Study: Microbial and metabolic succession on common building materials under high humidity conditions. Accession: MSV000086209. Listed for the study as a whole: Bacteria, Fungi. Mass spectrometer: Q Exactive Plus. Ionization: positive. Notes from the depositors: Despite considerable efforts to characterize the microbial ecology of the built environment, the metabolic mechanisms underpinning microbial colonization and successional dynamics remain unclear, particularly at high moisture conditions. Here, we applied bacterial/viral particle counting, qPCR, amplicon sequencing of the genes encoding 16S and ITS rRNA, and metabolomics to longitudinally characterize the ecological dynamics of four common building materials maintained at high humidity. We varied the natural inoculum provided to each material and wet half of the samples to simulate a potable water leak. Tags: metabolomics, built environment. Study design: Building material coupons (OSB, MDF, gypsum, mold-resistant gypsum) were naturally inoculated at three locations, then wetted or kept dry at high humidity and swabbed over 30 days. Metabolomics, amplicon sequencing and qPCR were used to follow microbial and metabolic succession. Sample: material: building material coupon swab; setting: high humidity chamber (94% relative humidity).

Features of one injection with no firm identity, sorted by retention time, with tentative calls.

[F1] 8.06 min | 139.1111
56.965 100
83.049 81 C5H7O+ (loss of C4H8)
93.070 66 C7H9+ (loss of C2H6O)
139.111 66 C9H15O+ (precursor)
121.101 51 C9H13+ (loss of H2O)
69.070 48 C5H9+ (loss of C4H6O)
95.086 32 C7H11+ (loss of C2H4O)
81.070 24 C6H9+ (loss of C3H6O)
97.065 23 C6H9O+ (loss of C3H6)
79.055 19 C6H7+ (loss of C3H8O)
116.972 15
98.962 14
121.029 13
111.081 7 C7H11O+ (loss of C2H4)
91.055 6 C7H7+ (loss of C2H8O)
121.040 6
98.984 6
111.044 5
67.055 5 C5H7+ (loss of C4H8O)
111.021 4
83.086 4
55.019 4
Result: Composition C9H15O+; not identified further. Confidence 1.00.

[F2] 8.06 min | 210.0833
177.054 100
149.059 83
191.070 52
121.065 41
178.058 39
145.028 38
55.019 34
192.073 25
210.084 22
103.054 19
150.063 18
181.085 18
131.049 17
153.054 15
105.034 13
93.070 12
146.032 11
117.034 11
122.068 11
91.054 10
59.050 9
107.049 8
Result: Composition C11H13O4+; not identified further. What was isolated is the M+1 isotope of that ion. Confidence 0.98.

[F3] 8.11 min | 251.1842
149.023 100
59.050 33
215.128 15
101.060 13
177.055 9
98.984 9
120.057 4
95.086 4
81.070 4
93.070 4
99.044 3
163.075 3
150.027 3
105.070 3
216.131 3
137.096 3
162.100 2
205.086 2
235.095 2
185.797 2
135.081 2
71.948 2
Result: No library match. Formula: undetermined. By mass alone: 59.050 C3H7O+.

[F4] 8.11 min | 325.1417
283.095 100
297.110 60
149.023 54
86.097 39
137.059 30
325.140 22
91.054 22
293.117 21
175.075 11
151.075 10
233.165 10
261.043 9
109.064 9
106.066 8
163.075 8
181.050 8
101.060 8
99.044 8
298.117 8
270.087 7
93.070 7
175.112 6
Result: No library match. Formula candidates: C12H25N2O6S+ 0.08. Neutral losses: C2H4 to 297.110, CH4O to 293.117, C3H6 to 283.095. By mass alone: 106.066 C7H8N+, 101.060 C5H9O2+, 99.044 C5H7O2+, 93.070 C7H9+, 91.054 C7H7+, 86.097 C5H12N+. Possible markers: 91.054 (benzyl or tropylium), 86.097 (leucine or isoleucine immonium).

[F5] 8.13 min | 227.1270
163.940 100
167.070 95 C9H11O3+ (loss of C3H8O)
114.091 73
149.059 71 C9H9O2+ (loss of C3H10O2)
195.064 59
177.054 45
123.081 37 C8H11O+
95.086 36 C7H11+
109.101 30 C8H13+
99.044 28 C5H7O2+
109.065 22 C7H9O+
81.070 21 C6H9+
107.086 21 C8H11+
163.111 13 C11H15O+ (loss of CH2O2 + H2O)
128.951 13
93.070 13 C7H9+
149.133 13 C11H17+ (loss of CH2O4)
181.951 12
121.101 12 C9H13+
83.049 11 C5H7O+
55.055 11 C4H7+
191.107 11 C12H15O2+ (loss of 2 H2O)
Result: Ion C12H19O4+, likely [M+H]+ of C12H18O4; structure open. Confidence 0.74.

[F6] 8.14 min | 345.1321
121.065 100 C8H9O+
313.106 94 C18H17O5+ (loss of CH4O)
75.026 85
304.230 63
285.112 54 C17H17O4+ (loss of C2H4O2)
193.158 52
295.096 43 C18H15O4+ (loss of CH6O2)
253.086 42 C16H13O3+ (loss of C3H8O3)
211.075 38 C14H11O2+
286.220 36
98.984 34
137.060 33 C8H9O2+
93.037 32
127.112 28 C8H15O+
211.169 27
117.073 25
107.086 24 C8H11+
275.200 16
131.049 16 C9H7O+
125.096 15 C8H13O+
225.091 15 C15H13O2+
293.210 14
Result: Ion C19H21O6+, likely [M+H]+ of C19H20O6; structure open. Confidence 0.77.

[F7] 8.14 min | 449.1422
287.090 100 C16H15O5+
153.018 20 C7H5O4+
161.059 18 C10H9O2+
288.093 13
171.029 5 C7H7O5+
287.056 5 C15H11O6+
Result: Likely Isosakuranin, COc1ccc(C2CC(=O)c3c(O)cc(OC4OC(CO)C(O)C(O)C4O)cc3O2)cc1 or a close isomer (C22H24O10, [M+H]+). Likely class: Flavonoids. Confidence 0.90.
Structure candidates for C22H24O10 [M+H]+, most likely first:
- Isosakuranin, COc1ccc(C2CC(=O)c3c(O)cc(OC4OC(CO)C(O)C(O)C4O)cc3O2)cc1: 0.10
- none of these: 0.90

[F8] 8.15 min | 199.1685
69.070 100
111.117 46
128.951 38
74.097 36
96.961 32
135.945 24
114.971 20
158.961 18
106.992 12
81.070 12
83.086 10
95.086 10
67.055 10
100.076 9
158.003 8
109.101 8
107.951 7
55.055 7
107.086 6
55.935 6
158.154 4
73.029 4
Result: Composition C12H23O2+; not identified further.

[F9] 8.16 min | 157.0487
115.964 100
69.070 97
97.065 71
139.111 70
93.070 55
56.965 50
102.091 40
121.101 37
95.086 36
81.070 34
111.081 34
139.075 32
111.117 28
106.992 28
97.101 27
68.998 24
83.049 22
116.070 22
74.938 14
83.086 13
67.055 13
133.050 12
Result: Ion formula probably C7H9O4+. Much of the strong signal is not assigned to this ion.

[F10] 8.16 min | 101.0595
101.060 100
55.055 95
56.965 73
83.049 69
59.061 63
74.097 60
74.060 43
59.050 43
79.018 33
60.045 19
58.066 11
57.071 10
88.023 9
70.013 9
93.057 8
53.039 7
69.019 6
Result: Likely 5-valerolactone, O=C1CCCCO1 or a close isomer (C5H8O2, [M+H]+).

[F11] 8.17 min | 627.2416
177.054 100 C10H9O3+
149.059 58 C9H9O2+
191.070 52 C11H11O3+
209.080 48 C11H13O4+
181.049 46 C9H9O4+
181.085 42 C10H13O3+
167.070 26 C9H11O3+
121.065 22 C8H9O+
153.091 21 C9H13O2+
106.042 9
125.059 8 C7H9O2+
93.034 8 C6H5O+
131.049 7 C9H7O+
137.059 6 C8H9O2+
151.039 5 C8H7O3+
233.081 5 C13H13O4+
145.028 4 C9H5O2+
337.706 4
190.245 4
546.068 4
89.060 4
91.054 3
Result: Ion formula probably C33H39O12+. Confidence 0.59.

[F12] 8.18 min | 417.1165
191.070 100 C11H11O3+
181.049 74 C9H9O4+
167.070 61 C9H11O3+
161.059 49 C10H9O2+
192.077 34 C11H12O3+•
367.080 27 C20H15O7+ (loss of CH6O2)
207.028 19 C10H7O5+
131.049 17 C9H7O+
163.075 16 C10H11O2+
132.057 15 C9H8O+•
173.059 12 C11H9O2+
160.051 11 C10H8O2+•
263.054 10 C13H11O6+
133.065 9 C9H9O+
221.044 9 C11H9O5+
180.077 8
175.075 8 C11H11O2+
177.054 7 C10H9O3+
233.080 6 C13H13O4+
148.052 5
103.055 5 C8H7+
107.049 5 C7H7O+
Result: Tentatively Cleomiscosin C, COc1cc(C2Oc3c(OC)cc4ccc(=O)oc4c3OC2CO)cc(OC)c1O or a related isomer (C21H20O9, [M+H]+). Confidence 0.52.
Structure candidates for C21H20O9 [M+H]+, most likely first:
- Cleomiscosin C, COc1cc(C2Oc3c(OC)cc4ccc(=O)oc4c3OC2CO)cc(OC)c1O: 0.16
- Aleuritin, COc1cc(C2Oc3c(OC)cc4oc(=O)ccc4c3OC2CO)cc(OC)c1O: 0.04
- Clemiscosin D, COc1cc(C2Oc3c(c(OC)cc4ccc(=O)oc34)OC2CO)cc(OC)c1O: 0.04
- none of these: 0.76

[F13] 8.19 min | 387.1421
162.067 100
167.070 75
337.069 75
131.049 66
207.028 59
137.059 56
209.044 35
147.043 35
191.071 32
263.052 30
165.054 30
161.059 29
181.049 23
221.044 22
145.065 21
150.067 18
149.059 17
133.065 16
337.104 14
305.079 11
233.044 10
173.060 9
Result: Probably not a sample metabolite as such: calcium adduct ion, CaC13H28N2O7Na+. Confidence 0.64.

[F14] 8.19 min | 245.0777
141.091 100 C8H13O2+
169.086 60 C9H13O3+ (loss of C3HNaO)
109.065 49 C7H9O+
245.080 43 C12H14NaO4+ (precursor)
95.086 40 C7H11+
195.065 34 C10H11O4+ (loss of C2H3Na)
81.070 33 C6H9+
109.102 30 C8H13+
99.044 28 C5H7O2+
125.096 27 C8H13O+
219.942 27
156.820 26
123.116 26
155.106 25
62.061 25
183.138 24
123.081 24 C8H11O+
55.055 23 C4H7+
102.019 23
53.922 19
Result: Ion C12H14NaO4+, likely [M+Na]+ of C12H14O4; structure open. Confidence 0.86.
Structure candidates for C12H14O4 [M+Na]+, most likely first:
- dimecrotic acid, COc1ccc(C(C)=CC(=O)O)c(OC)c1: 0.36
- CCOC(=O)CC(=O)c1ccc(OC)cc1: 0.09
- 4-(4-ethoxyphenyl)-4-oxobutanoic acid, CCOc1ccc(C(=O)CCC(=O)O)cc1: 0.07
- none of these: 0.48

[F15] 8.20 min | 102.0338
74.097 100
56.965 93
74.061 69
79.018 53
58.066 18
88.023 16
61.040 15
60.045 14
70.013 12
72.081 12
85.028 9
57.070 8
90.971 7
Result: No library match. Formula: undetermined.

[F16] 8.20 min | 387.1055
162.067 100 C10H10O2+•
167.070 93 C9H11O3+
207.028 83 C10H7O5+
337.069 75 C19H13O6+ (loss of CH6O2)
131.049 66 C9H7O+
137.059 55 C8H9O2+
191.070 53 C11H11O3+
305.079 41 C19H13O4+ (loss of CH6O4)
209.044 36 C10H9O5+
337.106 33
165.054 33 C9H9O3+
147.044 29 C9H7O2+
263.054 28 C13H11O6+
387.106 26 C20H19O8+ (precursor)
221.045 24 C11H9O5+
277.085 23 C18H13O3+
150.067 22 C9H10O2+•
319.095 22
179.070 21 C10H11O3+
161.060 20 C10H9O2+
195.065 20 C10H11O4+
145.065 17 C10H9O+
Result: Tentatively Cleomiscosin B, COc1cc(C2Oc3c(c(OC)cc4ccc(=O)oc34)OC2CO)ccc1O or a related isomer (C20H18O8, [M+H]+). Likely class: Coumarinolignans. Confidence 0.52.
Structure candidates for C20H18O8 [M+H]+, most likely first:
- Cleomiscosin B, COc1cc(C2Oc3c(c(OC)cc4ccc(=O)oc34)OC2CO)ccc1O: 0.36
- Cleomiscosin A, COc1cc(C2Oc3c(OC)cc4ccc(=O)oc4c3OC2CO)ccc1O: 0.23
- COc1ccc(C2Oc3c(OC)cc4ccc(=O)oc4c3OC2CO)cc1O: 0.06
- none of these: 0.35

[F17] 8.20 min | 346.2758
75.026 100 C3H7S+
304.229 64 C16H34NO2S+ (loss of C3H6)
286.218 41 C16H32NOS+ (loss of C3H8O)
93.037 27 C3H9OS+
117.073 24 C6H13S+
193.158 23
125.096 20 C8H13O+
293.211 16
127.112 16 C8H15O+
275.200 15
305.231 13
211.169 12 C13H23O2+
107.085 12 C8H11+
189.127 6
121.065 6 C8H9O+
155.107 6 C9H15O2+
123.081 5 C8H11O+
230.211 5 C13H28NO2+
93.070 5 C7H9+
287.221 5
257.190 5
201.091 4
Result: Ion formula probably C19H40NO2S+. A better scan would help confirm this. Confidence 0.65.

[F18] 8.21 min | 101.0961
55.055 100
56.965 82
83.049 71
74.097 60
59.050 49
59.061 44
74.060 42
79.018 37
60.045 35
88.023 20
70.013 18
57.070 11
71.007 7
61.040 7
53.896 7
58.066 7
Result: Ion formula probably C6H13O+. A better scan would help confirm this. Much of the strong signal is not assigned to this ion.

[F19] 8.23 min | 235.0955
217.106 100
173.080 77
159.065 59 C7H11O4+ (loss of C6H4)
175.075 47 C11H11O2+ (loss of C2H4O2)
155.070 45 C8H11O3+ (loss of C5H4O)
101.060 39 C5H9O2+
173.059 37 C11H9O2+ (loss of C2H6O2)
145.064 37 C10H9O+ (loss of C3H6O3)
190.062 28 C11H10O3+•
111.044 23 C6H7O2+
217.086 22 C13H13O3+ (loss of H2O)
199.132 20
218.110 18
187.075 12 C12H11O2+ (loss of CH4O2)
117.070 10 C9H9+
235.095 10 C13H15O4+ (precursor)
109.101 10
111.117 10
81.034 9 C5H5O+
203.070 9 C12H11O3+ (loss of CH4O)
95.086 7 C7H11+
174.084 7
Result: Ion C13H15O4+, likely [M+H]+ of C13H14O4; structure open. Confidence 0.94.

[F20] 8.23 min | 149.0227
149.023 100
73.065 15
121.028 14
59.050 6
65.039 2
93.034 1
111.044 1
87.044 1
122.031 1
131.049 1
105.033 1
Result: Composition C8H5O3+; not identified further.

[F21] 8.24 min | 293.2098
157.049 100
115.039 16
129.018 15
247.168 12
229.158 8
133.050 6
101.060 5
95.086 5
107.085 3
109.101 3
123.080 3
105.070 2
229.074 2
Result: Ion formula probably C18H29O3+. Another ion of the same compound would help confirm this. Much of the strong signal is not assigned to this ion.

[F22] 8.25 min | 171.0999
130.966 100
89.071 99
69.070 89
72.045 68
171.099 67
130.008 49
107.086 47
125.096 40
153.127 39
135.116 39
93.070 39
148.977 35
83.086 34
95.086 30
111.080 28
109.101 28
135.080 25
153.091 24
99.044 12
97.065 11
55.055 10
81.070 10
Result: Composition C9H15O3+; not identified further. A better scan would help confirm this.
